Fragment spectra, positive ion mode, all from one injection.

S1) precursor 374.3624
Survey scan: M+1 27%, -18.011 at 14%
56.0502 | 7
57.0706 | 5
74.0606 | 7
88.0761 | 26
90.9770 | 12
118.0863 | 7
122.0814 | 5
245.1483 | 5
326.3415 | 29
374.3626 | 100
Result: Tentatively N,N-bis(2-hydroxyethyl)octadecan-1-amine oxide, CCCCCCCCCCCCCCCCCC[N+]([O-])(CCO)CCO or a related isomer (C22H47NO3, [M+H]+). Class: Organonitrogen compounds. RT 8.5 min. Energy setting: 40.
Structure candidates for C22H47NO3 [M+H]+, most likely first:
0.57 N,N-bis(2-hydroxyethyl)octadecan-1-amine oxide, CCCCCCCCCCCCCCCCCC[N+]([O-])(CCO)CCO
0.43 other
Peak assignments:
m/z 56.0502 C3H6N+
m/z 57.0706 C4H9+
m/z 74.0606 C3H8NO+
m/z 88.0761 C4H10NO+
m/z 118.0863 C5H12NO2+
m/z 122.0814 C4H12NO3+
m/z 326.3415 C21H44NO+ (loss of CH4O2)
m/z 374.3626 C22H48NO3+ (precursor)

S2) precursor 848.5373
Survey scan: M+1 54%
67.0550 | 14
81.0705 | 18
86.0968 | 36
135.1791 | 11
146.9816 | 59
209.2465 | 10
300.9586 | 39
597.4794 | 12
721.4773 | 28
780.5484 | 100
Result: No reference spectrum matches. No confident formula. Fragments with one fitting formula: 86.0968 C5H12N+, 81.0705 C6H9+, 67.0550 C5H7+. RT 8.5 min. Energy setting: 40.

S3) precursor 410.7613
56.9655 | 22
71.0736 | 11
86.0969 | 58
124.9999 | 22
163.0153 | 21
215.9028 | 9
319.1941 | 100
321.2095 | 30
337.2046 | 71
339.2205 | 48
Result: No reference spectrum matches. No confident formula. Fragments with one fitting formula: 86.0969 C5H12N+. The spectrum may be mixed. RT 8.5 min. Energy setting: 40.

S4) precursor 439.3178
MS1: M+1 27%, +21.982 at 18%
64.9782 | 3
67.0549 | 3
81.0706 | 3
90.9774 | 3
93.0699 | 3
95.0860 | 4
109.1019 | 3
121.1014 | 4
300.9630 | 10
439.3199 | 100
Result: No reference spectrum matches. No confident formula. Fragments with one fitting formula: 121.1014 C9H13+, 109.1019 C8H13+, 95.0860 C7H11+, 93.0699 C7H9+, 81.0706 C6H9+, 67.0549 C5H7+. RT 8.5 min. Energy setting: 40.

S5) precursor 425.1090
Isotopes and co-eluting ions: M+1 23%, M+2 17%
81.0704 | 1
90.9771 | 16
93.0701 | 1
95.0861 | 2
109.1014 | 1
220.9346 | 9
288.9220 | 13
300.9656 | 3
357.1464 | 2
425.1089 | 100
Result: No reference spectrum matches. No confident formula. Fragments with one fitting formula: 109.1014 C8H13+, 95.0861 C7H11+, 93.0701 C7H9+, 81.0704 C6H9+. RT 8.5 min. Energy setting: 40.

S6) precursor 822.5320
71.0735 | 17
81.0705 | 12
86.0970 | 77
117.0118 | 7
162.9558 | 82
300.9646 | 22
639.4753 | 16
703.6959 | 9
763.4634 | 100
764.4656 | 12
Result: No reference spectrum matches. No confident formula. Precursor loses C3H9N to 763.4634. Fragments with one fitting formula: 86.0970 C5H12N+, 81.0705 C6H9+. RT 8.6 min. Energy setting: 40.

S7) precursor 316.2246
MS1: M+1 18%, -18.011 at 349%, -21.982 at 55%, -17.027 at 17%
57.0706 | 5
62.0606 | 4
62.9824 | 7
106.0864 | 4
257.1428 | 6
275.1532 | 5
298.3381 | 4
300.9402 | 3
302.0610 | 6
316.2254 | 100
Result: Composition C18H31NNaO2+; not identified further. Another ion of the same compound would help confirm this. RT 8.6 min. Energy setting: 40.

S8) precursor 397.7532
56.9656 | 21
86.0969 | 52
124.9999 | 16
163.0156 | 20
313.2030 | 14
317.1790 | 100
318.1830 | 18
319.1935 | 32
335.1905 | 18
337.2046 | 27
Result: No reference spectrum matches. No confident formula. Fragments with one fitting formula: 86.0969 C5H12N+. The spectrum may be mixed. RT 8.6 min. Energy setting: 40.

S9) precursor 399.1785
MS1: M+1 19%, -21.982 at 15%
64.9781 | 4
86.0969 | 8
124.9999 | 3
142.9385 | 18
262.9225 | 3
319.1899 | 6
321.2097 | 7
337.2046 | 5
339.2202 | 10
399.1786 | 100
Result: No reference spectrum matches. No confident formula. Fragments with one fitting formula: 86.0969 C5H12N+. RT 8.6 min. Energy setting: 40.

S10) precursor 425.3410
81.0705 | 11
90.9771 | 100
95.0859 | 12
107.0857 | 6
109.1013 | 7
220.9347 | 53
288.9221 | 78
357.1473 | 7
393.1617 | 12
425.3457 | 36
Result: Composition C29H45O2+; not identified further. Another ion of the same compound would help confirm this. The spectrum may be mixed. RT 8.6 min. Energy setting: 40.

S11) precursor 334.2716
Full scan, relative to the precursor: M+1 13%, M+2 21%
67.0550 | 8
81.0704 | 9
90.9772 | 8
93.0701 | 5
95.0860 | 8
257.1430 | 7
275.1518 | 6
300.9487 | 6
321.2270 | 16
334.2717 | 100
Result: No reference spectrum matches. No confident formula. Fragments with one fitting formula: 95.0860 C7H11+, 93.0701 C7H9+, 81.0704 C6H9+, 67.0550 C5H7+. RT 8.6 min. Energy setting: 40.

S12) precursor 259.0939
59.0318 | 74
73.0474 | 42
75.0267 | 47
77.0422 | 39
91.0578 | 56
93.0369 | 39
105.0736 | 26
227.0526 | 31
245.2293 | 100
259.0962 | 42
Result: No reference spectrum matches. No confident formula. The spectrum may be mixed. RT 8.6 min. Energy setting: 40.

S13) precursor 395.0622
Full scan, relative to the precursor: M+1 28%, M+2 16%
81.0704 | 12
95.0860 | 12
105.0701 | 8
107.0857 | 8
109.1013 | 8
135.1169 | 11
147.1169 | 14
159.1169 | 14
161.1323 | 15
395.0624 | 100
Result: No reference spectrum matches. Candidate ion formulas, none certain: C14H19O11S+ (score 0.17, explains 100%); C18H19O6S2+ (score 0.14, explains 100%); C22H20BrO2+ (score 0.13, explains 100%). Fragments with one fitting formula: 161.1323 C12H17+, 159.1169 C12H15+, 147.1169 C11H15+, 135.1169 C10H15+, 109.1013 C8H13+, 107.0857 C8H11+, 105.0701 C8H9+, 95.0860 C7H11+, 81.0704 C6H9+. RT 8.6 min. Energy setting: 40.

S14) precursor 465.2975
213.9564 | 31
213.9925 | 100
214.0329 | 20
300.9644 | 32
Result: Composition C28H42NaO4+; not identified further. Another ion of the same compound would help confirm this. The spectrum may be mixed. RT 8.6 min. Energy setting: 40.

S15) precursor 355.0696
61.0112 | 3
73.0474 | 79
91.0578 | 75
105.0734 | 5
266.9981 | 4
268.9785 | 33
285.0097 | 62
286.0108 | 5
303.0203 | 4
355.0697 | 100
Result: Likely siloxane background ion. RT 8.6 min. Energy setting: 40.

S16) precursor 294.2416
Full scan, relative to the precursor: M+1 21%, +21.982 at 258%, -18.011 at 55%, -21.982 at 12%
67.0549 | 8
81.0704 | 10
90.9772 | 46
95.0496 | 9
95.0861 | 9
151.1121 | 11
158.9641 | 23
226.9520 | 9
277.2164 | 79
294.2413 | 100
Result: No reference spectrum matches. No confident formula. Precursor loses NH3 to 277.2164. Fragments with one fitting formula: 151.1121 C10H15O+, 95.0861 C7H11+, 95.0496 C6H7O+, 81.0704 C6H9+, 67.0549 C5H7+. RT 8.6 min. Energy setting: 40.

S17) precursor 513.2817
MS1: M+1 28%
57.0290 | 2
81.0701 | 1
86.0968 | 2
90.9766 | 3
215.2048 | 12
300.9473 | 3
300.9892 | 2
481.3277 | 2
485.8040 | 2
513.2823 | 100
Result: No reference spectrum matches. No confident formula. Fragments with one fitting formula: 86.0968 C5H12N+, 81.0701 C6H9+. RT 8.6 min. Energy setting: 40.

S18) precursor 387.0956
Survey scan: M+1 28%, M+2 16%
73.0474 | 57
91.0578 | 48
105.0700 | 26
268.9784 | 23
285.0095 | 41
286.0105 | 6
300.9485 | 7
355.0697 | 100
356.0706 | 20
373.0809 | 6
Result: Likely siloxane background ion. RT 8.6 min. Energy setting: 40.

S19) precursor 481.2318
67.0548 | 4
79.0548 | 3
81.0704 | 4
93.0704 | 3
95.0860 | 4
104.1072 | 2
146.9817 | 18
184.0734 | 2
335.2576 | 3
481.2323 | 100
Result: Best ion formula, uncertain: C23H39NaO7P+. The spectrum may be mixed. RT 8.6 min. Energy setting: 40.
Structure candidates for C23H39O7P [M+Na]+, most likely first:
0.10 CCC=CCC=CCC=CCCCCCCCC(=O)OCC(O)COP1(=O)OCCO1 (in silico)
0.90 other
Peak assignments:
m/z 67.0548 C5H7+
m/z 79.0548 C6H7+
m/z 81.0704 C6H9+
m/z 93.0704 C7H9+
m/z 95.0860 C7H11+
m/z 146.9817 C2H5NaO4P+
m/z 184.0734 C9H12O4+•
m/z 481.2323 C23H39NaO7P+ (precursor)

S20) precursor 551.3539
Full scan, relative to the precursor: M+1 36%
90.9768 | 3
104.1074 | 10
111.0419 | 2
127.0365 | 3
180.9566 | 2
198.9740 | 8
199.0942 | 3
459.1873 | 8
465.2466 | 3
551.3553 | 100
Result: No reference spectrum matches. No confident formula. Fragments with one fitting formula: 104.1074 C5H14NO+. RT 8.6 min. Energy setting: 40.

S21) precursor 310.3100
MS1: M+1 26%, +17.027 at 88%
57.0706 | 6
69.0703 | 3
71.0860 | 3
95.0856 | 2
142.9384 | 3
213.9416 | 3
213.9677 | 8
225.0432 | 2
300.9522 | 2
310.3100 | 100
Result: Best ion formula, uncertain: C20H40NO+. RT 8.6 min. Energy setting: 40.

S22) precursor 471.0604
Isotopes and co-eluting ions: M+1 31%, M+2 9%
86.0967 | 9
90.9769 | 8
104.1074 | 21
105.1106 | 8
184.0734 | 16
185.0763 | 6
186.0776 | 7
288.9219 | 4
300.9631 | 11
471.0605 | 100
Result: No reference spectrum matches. No confident formula. Fragments with one fitting formula: 104.1074 C5H14NO+, 86.0967 C5H12N+. RT 8.6 min. Energy setting: 40.

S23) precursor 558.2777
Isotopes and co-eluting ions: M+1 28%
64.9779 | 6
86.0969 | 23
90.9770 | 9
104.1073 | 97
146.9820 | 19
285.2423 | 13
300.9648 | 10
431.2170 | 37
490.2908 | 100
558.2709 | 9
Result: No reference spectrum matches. No confident formula. Fragments with one fitting formula: 104.1073 C5H14NO+, 86.0969 C5H12N+. RT 8.6 min. Energy setting: 40.

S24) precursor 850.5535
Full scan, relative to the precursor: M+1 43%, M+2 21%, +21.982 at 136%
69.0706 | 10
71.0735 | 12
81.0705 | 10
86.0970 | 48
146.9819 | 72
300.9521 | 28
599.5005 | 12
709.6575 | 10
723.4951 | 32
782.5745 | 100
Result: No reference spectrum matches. No confident formula. Fragments with one fitting formula: 86.0970 C5H12N+, 81.0705 C6H9+, 69.0706 C5H9+. RT 8.6 min. Energy setting: 40.

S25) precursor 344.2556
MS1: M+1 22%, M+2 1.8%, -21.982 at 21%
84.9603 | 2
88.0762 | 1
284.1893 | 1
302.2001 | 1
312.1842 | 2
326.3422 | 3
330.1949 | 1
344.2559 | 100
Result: Composition C20H35NNaO2+; not identified further. Another ion of the same compound would help confirm this. RT 8.6 min. Energy setting: 40.

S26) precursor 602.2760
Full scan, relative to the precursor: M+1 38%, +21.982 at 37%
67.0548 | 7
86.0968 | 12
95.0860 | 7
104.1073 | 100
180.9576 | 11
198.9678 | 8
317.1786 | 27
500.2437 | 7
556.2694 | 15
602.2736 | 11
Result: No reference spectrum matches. No confident formula. Fragments with one fitting formula: 104.1073 C5H14NO+, 95.0860 C7H11+, 86.0968 C5H12N+, 67.0548 C5H7+. RT 8.6 min. Energy setting: 40.

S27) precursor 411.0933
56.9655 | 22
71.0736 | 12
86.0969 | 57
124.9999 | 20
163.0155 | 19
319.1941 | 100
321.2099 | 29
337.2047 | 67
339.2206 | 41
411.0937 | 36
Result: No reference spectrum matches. No confident formula. Fragments with one fitting formula: 86.0969 C5H12N+. The spectrum may be mixed. RT 8.6 min. Energy setting: 40.

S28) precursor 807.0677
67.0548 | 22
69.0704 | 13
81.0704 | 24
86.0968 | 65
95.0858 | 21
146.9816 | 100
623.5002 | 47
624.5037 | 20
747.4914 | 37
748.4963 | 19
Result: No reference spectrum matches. No confident formula. Fragments with one fitting formula: 95.0858 C7H11+, 86.0968 C5H12N+, 81.0704 C6H9+, 69.0704 C5H9+, 67.0548 C5H7+. The spectrum may be mixed. RT 8.6 min. Energy setting: 40.

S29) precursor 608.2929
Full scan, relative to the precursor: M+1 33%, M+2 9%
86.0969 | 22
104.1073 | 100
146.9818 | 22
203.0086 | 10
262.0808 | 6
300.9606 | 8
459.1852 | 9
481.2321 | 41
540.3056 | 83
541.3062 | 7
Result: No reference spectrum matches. No confident formula. Fragments with one fitting formula: 104.1073 C5H14NO+, 86.0969 C5H12N+. RT 8.6 min. Energy setting: 40.

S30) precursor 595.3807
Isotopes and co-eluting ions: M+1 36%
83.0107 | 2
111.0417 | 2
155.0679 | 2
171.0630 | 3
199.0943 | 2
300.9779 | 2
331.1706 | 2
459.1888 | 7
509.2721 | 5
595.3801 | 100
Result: C31H56NaO9+; most likely C31H56O9 as [M+Na]+. No structure assigned. This scan alone may not settle the call. RT 8.6 min. Energy setting: 40.
Structure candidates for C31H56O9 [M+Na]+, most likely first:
0.07 CCCCCCC(C)(C)c1ccc(OCCOCCOCCOCCOCCOCCOCCOCCO)cc1
0.05 CCCCCCCCCc1ccc(OCCOCCOCCOCCOCCOCCOCCOCCO)cc1
0.88 other
Peak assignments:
m/z 83.0107 C2H4NaO2+
m/z 111.0417 C4H8NaO2+
m/z 155.0679 C6H12NaO3+
m/z 171.0630 C6H12NaO4+
m/z 199.0943 C8H16NaO4+
m/z 509.2721 C25H42NaO9+ (loss of C6H14)
m/z 595.3801 C31H56NaO9+ (precursor)

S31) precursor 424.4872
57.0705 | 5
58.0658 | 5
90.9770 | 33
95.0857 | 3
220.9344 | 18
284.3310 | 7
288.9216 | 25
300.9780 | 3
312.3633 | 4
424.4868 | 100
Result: C29H62N+; most likely C29H62N as [M]+. No structure assigned. The spectrum may be mixed. RT 8.6 min. Energy setting: 40.

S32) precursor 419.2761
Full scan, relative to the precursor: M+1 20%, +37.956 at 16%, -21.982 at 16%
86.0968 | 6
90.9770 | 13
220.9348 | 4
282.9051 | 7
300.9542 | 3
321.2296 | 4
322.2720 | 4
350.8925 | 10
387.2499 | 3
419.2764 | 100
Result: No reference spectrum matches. No confident formula. Precursor loses CH4O to 387.2499. Fragments with one fitting formula: 86.0968 C5H12N+. RT 8.6 min. Energy setting: 40.

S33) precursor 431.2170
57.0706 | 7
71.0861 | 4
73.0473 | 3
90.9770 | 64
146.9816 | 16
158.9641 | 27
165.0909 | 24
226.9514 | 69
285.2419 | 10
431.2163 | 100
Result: Best ion formula, uncertain: C23H31N2O6+. The call may need more than this one scan. Much of the strong signal is not assigned to this ion. The spectrum may be mixed. RT 8.6 min. Energy setting: 40.

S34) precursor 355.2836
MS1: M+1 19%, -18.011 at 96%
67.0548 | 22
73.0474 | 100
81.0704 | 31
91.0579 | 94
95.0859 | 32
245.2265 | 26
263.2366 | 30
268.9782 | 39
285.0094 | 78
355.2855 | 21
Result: C21H39O4+; most likely C21H38O4 as [M+H]+. No structure assigned. RT 8.6 min. Energy setting: 40.

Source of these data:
Sample origin: Triticum aestivum
Mass spectrometer: Thermo Q Exactive HF-X Orbitrap
This injection: material: grain; strain: Zhengmai 7698; method: positive polarity, C18; extract: 80% methanol; cultivar: ZM7698; chromatography: Reversed phase; Thermo Hypersil GOLD C18 (100 x 2.1mm, 1.9um)
Data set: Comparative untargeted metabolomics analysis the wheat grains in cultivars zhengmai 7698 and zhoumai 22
